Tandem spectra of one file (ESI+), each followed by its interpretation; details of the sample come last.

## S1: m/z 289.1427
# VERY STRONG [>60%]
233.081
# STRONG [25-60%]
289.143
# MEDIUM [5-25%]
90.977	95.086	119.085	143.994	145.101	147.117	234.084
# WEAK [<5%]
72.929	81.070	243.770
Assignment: Tentative composition C17H21O4+. A better scan would help confirm this. Estimated probability 0.81. Observed at 6.2 min.
Peaks: 81.070: C6H9+; 95.086: C7H11+; 119.085: C9H11+; 145.101: C11H13+; 147.117: C11H15+; 233.081: C13H13O4+ (C4H8 lost); 289.143: C17H21O4+ precursor

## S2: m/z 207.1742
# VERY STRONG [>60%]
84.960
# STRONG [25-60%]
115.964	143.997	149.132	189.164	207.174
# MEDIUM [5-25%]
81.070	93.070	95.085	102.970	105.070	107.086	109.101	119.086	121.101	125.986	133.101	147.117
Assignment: The ion is C14H23O+. Observed at 6.2 min.

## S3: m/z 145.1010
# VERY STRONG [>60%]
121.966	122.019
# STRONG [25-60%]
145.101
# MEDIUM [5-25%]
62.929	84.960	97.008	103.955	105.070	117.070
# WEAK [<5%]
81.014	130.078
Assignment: Tentative composition C11H13+. Possibly formed in the source. Much of the strong signal is not assigned to this ion. Observed at 6.2 min.

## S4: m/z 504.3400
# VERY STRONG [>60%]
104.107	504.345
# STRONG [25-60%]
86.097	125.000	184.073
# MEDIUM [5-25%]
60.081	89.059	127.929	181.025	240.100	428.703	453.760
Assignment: Low-mass fragments fit 104.107 C5H14NO+, 89.059 C4H9O2+, 86.097 C5H12N+, 60.081 C3H10N+. No formula scored well. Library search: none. Observed at 6.2 min.

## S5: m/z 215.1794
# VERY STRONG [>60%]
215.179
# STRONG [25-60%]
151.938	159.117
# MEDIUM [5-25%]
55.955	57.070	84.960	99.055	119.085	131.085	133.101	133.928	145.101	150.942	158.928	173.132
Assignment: The ion is C16H23+. A better scan would help confirm this. Observed at 6.2 min.

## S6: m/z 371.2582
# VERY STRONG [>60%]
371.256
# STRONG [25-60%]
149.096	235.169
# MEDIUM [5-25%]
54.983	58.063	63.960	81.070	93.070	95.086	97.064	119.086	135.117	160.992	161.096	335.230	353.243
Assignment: Likely formula C24H34O3 ([M+H]+, ion C24H35O3+). Estimated probability 0.77. Observed at 6.3 min.
Possible structures for C24H34O3 [M+H]+ (probability): 3-oxochola-4,6-dien-24-oate, CC(CCC(=O)O)C1CCC2C3C=CC4=CC(=O)CCC4(C)C3CCC12C (39%); none of these (61%)
Peaks: 81.070: C6H9+; 93.070: C7H9+; 95.086: C7H11+; 97.064: C6H9O+; 119.086: C9H11+; 135.117: C10H15+; 149.096: C10H13O+; 161.096: C11H13O+; 235.169: C15H23O2+; 371.256: C24H35O3+ precursor

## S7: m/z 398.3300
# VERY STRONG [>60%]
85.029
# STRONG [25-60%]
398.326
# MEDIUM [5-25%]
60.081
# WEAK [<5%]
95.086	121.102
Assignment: Low-mass fragments fit 85.029 C4H5O2+, 60.081 C3H10N+. No formula scored well. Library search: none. Observed at 6.3 min.

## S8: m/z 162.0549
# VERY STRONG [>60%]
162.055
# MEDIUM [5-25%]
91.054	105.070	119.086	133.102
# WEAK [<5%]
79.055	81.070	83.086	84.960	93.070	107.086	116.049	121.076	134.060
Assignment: Likely formula C9H7NO2 ([M+H]+, ion C9H8NO2+). Observed at 6.3 min.

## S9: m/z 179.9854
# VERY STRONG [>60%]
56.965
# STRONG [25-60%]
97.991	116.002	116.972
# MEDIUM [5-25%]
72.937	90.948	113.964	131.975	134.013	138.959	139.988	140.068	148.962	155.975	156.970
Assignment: Likely inorganic or metal-containing ion. Estimated probability 0.80. Observed at 6.3 min.

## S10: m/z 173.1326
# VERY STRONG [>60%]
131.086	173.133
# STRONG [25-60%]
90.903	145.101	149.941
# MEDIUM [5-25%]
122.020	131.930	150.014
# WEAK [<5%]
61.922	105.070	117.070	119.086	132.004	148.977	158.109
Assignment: The ion is C13H17+. Observed at 6.3 min.

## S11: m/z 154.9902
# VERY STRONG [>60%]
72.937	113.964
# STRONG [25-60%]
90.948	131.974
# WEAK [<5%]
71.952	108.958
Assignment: Likely inorganic or metal-containing ion. Estimated probability 0.80. Observed at 6.3 min.

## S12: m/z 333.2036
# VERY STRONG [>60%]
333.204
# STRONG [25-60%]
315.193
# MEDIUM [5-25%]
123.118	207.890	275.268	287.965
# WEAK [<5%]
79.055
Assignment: Tentative composition C18H30NaO4+. Estimated probability 0.71. Observed at 6.4 min.
Peaks: 79.055: C6H7+; 315.193: C18H28NaO3+ (H2O lost); 333.204: C18H30NaO4+ precursor

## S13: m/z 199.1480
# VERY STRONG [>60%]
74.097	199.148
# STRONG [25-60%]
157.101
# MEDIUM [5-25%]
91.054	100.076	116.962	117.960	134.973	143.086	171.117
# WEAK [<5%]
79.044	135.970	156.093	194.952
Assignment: Tentative composition C15H19+. Observed at 6.4 min.

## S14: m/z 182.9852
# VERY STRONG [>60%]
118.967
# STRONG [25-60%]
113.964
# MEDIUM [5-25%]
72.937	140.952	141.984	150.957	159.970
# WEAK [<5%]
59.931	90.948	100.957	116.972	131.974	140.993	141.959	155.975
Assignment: Likely inorganic or metal-containing ion. Estimated probability 0.80. Observed at 6.4 min.

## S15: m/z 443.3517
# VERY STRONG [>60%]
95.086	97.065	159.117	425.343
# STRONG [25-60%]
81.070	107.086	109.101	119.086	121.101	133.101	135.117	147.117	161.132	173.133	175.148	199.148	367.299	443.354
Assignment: Likely formula C29H46O3 ([M+H]+, ion C29H47O3+). Estimated probability 0.81. Observed at 6.4 min.
Peaks: 81.070: C6H9+; 95.086: C7H11+; 97.065: C6H9O+; 107.086: C8H11+; 109.101: C8H13+; 119.086: C9H11+; 121.101: C9H13+; 133.101: C10H13+; 135.117: C10H15+; 147.117: C11H15+; 159.117: C12H15+; 161.132: C12H17+; 173.133: C13H17+; 175.148: C13H19+; 199.148: C15H19+; 367.299: C26H39O+ (C3H8O2 lost); 443.354: C29H47O3+ precursor

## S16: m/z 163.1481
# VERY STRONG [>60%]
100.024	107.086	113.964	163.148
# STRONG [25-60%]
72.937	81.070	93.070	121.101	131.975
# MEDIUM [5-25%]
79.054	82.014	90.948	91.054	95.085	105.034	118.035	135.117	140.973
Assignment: Tentative composition C12H19+. Observed at 6.4 min.

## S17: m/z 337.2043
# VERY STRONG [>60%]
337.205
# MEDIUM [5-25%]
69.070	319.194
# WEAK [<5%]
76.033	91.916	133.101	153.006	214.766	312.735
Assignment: Losses from the precursor: H2O to 319.194. Low-mass fragments fit 133.101 C10H13+, 69.070 C5H9+. Ranked ion formulas (unconfirmed): C16H33O5S+ (score 0.14, explains 48%); C19H30ClN2O+ (score 0.14, explains 48%). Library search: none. Observed at 6.5 min.

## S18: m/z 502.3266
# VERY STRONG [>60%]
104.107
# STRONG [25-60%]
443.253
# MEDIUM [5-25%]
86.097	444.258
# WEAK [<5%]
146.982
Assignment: Likely formula C24H50NO6P ([M+Na]+, ion C24H50NNaO6P+). Estimated probability 1.00. Observed at 6.5 min.
Peaks: 86.097: C5H12N+; 104.107: C5H14NO+; 443.253: C21H41NaO6P+ (C3H9N lost)

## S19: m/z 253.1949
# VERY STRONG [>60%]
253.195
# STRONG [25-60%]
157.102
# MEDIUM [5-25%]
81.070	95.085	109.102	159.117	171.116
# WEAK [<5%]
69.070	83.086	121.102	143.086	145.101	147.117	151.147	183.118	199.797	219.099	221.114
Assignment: [M+H-2H2O]+ of C19H28O2; best candidate, uncertain: Dehydroepiandrosterone, CC12CCC3C(CC=C4CC(O)CCC43C)C1CCC2=O. A better scan would help confirm this. Estimated probability 0.57. Observed at 6.5 min.
Possible structures for C19H28O2 [M+H-2H2O]+ (probability): Dehydroepiandrosterone, CC12CCC3C(CC=C4CC(O)CCC43C)C1CCC2=O (57%); CC12CCCC1C1=CC=C3CCCC(O)(O)C3(C)C1CC2 (6%); CC12CCC3C(C(O)C=C4CCCCC43C)C1CCC2=O (5%); none of these (32%)
Peaks: 69.070: C5H9+; 81.070: C6H9+; 83.086: C6H11+; 95.085: C7H11+; 109.102: C8H13+; 121.102: C9H13+; 143.086: C11H11+; 145.101: C11H13+; 147.117: C11H15+; 151.147: C11H19+; 157.102: C12H13+ (C7H12 lost); 159.117: C12H15+ (C7H10 lost); 171.116: C13H15+ (C6H10 lost); 183.118: C14H15+ (C5H10 lost); 253.195: C19H25+ precursor

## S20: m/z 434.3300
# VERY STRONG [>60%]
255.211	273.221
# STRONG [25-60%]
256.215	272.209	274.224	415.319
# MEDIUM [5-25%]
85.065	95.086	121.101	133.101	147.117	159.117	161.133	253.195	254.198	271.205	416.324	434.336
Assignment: Low-mass fragments fit 161.133 C12H17+, 159.117 C12H15+, 147.117 C11H15+, 133.101 C10H13+, 121.101 C9H13+, 95.086 C7H11+, 85.065 C5H9O+. No formula scored well. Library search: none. Observed at 6.5 min.

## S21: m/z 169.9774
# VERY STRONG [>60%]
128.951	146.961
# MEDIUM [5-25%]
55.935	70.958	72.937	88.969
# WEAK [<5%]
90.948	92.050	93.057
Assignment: Likely inorganic or metal-containing ion. Estimated probability 0.80. Observed at 6.5 min.

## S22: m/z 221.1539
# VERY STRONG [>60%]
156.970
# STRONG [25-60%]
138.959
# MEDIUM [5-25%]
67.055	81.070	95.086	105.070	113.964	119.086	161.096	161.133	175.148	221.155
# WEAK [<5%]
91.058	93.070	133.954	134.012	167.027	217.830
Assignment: Tentative composition C14H21O2+. Much of the strong signal is not assigned to this ion. Observed at 6.5 min.

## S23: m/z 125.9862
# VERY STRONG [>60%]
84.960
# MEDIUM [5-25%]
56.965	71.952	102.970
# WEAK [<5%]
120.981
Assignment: Probably not a sample metabolite as such: calcium adduct ion, CaC3H4NO2+. Estimated probability 0.65. Observed at 6.5 min.

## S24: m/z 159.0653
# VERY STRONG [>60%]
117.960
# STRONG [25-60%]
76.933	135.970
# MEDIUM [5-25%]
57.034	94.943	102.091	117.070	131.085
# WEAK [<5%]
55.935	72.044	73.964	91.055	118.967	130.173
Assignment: Likely inorganic or metal-containing ion. A better scan would help confirm this. Estimated probability 0.78. Observed at 6.5 min.

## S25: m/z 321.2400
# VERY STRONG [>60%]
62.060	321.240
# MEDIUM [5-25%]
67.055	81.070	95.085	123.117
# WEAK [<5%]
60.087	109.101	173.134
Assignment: The ion is C18H34NaO3+. This ion alone may not settle the call. Observed at 6.6 min.

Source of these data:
Species: Mus musculus
MS platform: Q Exactive
Treatment: BBS (control)
Method: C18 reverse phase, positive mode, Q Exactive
Time: surgery
Latitude and longitude as deposited: 42.06 N, 87.67 W
Material: stool
Sleep: ad libitum
Strain: C57BL/6N
Extract: methanol-water (1:1)
Dataset: ONR Primary - Stool
